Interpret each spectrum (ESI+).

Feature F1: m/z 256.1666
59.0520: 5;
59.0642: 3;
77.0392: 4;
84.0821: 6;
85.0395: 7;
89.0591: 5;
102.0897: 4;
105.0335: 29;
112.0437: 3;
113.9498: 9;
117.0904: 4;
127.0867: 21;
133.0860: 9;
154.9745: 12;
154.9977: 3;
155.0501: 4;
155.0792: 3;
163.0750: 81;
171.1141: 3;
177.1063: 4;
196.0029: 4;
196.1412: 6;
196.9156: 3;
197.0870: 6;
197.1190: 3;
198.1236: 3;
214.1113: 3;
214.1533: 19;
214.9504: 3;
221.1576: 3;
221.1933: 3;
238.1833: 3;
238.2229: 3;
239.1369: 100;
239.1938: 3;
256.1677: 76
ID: Fragments with one fitting formula: 127.0867 C6H11N2O+, 85.0395 C3H5N2O+. RT = 13 s

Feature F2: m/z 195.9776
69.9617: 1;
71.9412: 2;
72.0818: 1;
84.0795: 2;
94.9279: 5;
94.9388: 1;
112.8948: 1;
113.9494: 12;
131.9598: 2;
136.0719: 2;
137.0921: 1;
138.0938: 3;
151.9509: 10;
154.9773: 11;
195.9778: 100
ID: Likely inorganic or metal-containing ion. RT = 27 s

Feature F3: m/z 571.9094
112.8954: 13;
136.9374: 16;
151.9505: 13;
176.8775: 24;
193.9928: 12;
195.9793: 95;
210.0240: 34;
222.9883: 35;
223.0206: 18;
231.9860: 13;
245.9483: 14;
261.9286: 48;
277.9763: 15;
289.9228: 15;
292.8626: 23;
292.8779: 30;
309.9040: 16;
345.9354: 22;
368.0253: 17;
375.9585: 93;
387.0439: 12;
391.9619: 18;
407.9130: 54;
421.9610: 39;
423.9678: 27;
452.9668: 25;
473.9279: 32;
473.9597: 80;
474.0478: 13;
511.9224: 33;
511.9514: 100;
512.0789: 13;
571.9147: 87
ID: Likely inorganic or metal-containing ion. RT = 29 s

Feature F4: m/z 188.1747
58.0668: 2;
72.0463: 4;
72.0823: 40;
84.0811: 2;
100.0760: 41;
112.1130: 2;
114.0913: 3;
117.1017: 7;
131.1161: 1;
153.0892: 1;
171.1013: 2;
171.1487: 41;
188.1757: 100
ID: Ion C9H22N3O+, likely [M+H]+ of C9H21N3O; structure open. RT = 30 s.
Peaks: 84.0811 = C5H10N+ | 100.0760 = C5H10NO+ (C4H12N2 lost) | 112.1130 = C7H14N+ (C2H8N2O lost) | 114.0913 = C6H12NO+ (C3H10N2 lost) | 117.1017 = C5H13N2O+ (C4H9N lost) | 171.1487 = C9H19N2O+ (NH3 lost) | 188.1757 = precursor

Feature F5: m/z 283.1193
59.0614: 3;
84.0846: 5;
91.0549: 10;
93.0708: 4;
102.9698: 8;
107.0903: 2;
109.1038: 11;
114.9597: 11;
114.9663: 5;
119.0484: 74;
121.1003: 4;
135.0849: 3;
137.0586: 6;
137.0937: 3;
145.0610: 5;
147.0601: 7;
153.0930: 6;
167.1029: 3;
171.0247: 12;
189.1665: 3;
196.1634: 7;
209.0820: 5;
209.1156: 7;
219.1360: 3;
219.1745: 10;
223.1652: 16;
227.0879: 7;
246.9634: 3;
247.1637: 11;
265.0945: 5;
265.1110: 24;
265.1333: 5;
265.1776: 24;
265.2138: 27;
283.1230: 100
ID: Fragments with one fitting formula: 121.1003 C9H13+, 93.0708 C7H9+, 91.0549 C7H7+. RT = 33 s

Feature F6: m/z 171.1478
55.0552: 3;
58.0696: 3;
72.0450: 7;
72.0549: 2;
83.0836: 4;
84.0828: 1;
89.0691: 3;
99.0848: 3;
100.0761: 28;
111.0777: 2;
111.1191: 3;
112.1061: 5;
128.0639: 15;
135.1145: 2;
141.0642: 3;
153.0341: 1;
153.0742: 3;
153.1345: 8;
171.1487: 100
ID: Fragments with one fitting formula: 100.0761 C5H10NO+. RT = 35 s

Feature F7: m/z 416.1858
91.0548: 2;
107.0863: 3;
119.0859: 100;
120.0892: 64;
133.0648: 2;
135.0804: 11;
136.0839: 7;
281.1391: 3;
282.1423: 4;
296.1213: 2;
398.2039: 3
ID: Candidate ion formulas, none certain: C18H30N3O6S+ (89% of fragment height). Fragments with one fitting formula: 119.0859 C9H11+. RT = 41 s

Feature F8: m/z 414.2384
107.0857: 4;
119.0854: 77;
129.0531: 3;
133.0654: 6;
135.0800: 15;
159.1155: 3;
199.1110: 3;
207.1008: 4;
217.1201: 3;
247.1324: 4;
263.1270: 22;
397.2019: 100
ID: Candidate ion formulas, none certain: C23H32N3O4+ (86% of fragment height). Fragments with one fitting formula: 119.0854 C9H11+. RT = 50 s

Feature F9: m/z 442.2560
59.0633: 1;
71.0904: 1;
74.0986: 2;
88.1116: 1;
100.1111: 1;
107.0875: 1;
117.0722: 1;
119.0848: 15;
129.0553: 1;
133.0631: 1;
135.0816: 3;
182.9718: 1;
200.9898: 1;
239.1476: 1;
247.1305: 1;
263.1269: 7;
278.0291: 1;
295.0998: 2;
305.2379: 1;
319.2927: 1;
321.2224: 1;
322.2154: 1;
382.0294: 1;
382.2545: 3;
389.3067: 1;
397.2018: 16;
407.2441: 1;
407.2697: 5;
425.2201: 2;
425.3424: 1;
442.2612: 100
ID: Best ion formula, uncertain: C26H36NO5+. RT = 56 s.
Peaks: 88.1116 = C5H14N+ | 119.0848 = C9H11+ | 129.0553 = C6H9O3+ | 263.1269 = C15H19O4+ | 321.2224 = C23H29O+ | 322.2154 = C22H28NO+ | 397.2018 = C24H29O5+ (C2H7N lost) | 442.2612 = precursor

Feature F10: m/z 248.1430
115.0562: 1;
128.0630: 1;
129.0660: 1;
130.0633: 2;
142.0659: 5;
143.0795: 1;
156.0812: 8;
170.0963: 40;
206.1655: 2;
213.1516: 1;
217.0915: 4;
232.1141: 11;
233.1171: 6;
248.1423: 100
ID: Candidate ion formulas, none certain: C18H18N+ (38% of fragment height). If right, neutral C18H17N, [M+H]+. Under C18H18N+: main product ions: 170.0963 C12H12N+, 156.0812 C11H10N+, 142.0659 C10H8N+. Losses from the precursor: C6H6 to 170.0963. RT = 66 s

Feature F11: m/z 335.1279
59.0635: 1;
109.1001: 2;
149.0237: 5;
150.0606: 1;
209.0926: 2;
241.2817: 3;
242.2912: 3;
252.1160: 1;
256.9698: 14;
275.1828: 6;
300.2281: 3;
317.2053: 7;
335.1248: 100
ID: Best ion formula, uncertain: C19H20NaO4+. Another ion of the same compound would help confirm this. RT = 83 s

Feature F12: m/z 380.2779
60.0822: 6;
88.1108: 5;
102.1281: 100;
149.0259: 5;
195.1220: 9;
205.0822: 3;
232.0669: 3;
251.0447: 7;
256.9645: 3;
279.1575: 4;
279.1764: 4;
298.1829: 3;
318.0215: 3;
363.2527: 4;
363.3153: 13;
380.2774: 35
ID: Candidate ion formulas, none certain: C17H38N3O6+ (40% of fragment height). Fragments with one fitting formula: 102.1281 C6H16N+. RT = 84 s

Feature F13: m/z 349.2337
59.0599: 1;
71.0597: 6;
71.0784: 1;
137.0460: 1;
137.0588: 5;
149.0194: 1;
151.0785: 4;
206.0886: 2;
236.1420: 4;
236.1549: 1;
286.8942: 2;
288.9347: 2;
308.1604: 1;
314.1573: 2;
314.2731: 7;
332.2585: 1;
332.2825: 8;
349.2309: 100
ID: Fragments with one fitting formula: 71.0597 C3H7N2+, 59.0599 C2H7N2+. RT = 106 s

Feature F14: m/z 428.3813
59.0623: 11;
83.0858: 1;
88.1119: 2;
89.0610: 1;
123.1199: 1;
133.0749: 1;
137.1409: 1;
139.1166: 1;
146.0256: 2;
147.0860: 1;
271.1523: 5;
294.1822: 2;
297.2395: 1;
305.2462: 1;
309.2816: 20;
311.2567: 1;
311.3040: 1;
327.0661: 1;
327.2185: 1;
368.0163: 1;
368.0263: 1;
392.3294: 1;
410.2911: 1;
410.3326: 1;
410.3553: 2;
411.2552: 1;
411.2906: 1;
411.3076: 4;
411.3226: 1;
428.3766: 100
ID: Fragments with one fitting formula: 88.1119 C5H14N+, 83.0858 C6H11+. RT = 114 s

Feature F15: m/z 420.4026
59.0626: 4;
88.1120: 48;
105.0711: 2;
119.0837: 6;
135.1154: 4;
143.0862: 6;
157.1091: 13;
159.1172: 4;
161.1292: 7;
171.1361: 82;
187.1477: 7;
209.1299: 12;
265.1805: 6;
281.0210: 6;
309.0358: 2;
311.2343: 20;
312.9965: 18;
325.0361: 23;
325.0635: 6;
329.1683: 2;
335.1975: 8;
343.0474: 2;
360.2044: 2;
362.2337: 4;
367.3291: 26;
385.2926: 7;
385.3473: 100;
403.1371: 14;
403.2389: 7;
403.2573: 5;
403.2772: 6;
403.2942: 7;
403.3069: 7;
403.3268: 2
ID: Fragments with one fitting formula: 143.0862 C11H11+, 88.1120 C5H14N+. RT = 135 s

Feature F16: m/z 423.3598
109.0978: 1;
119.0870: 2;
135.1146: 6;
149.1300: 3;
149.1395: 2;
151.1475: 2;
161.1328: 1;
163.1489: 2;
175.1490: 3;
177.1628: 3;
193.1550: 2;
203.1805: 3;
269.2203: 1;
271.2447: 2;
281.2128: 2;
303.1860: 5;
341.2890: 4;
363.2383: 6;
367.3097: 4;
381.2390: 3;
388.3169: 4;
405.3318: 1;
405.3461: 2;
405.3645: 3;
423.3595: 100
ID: Fragments with one fitting formula: 163.1489 C12H19+, 161.1328 C12H17+, 151.1475 C11H19+, 149.1395 C5H17N4O+. RT = 138 s

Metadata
Organism: Homo sapiens
Time: 24 hours
Strain: HuH-7_Lok
Treatment: BSA-oleic acid
Method: positive mode QTOF
Dose: 200 uM
Material: cells
Genotype: TM6SF2 E167K overexpression
Medium: delipidated serum DMEM
Dataset: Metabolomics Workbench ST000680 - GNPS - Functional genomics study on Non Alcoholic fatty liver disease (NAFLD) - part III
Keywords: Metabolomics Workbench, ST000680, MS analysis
